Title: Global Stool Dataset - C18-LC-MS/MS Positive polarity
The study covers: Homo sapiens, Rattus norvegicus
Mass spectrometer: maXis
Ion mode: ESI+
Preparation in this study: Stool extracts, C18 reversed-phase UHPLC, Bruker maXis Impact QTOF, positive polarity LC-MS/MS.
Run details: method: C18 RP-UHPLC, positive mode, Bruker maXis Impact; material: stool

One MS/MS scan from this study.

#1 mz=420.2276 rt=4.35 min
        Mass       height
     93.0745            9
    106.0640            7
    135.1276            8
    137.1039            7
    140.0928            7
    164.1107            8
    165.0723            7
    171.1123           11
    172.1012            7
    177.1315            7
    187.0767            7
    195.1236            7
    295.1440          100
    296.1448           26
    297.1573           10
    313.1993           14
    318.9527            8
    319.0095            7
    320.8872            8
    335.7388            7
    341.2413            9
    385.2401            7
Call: Ion formula probably C25H30N3O3+. Confidence 0.54.
Peak formulas, by exact mass: 106.0640 = C7H8N+; 171.1123 = C8H15N2O2+; 295.1440 = C18H19N2O2+; 297.1573 = C18H21N2O2+
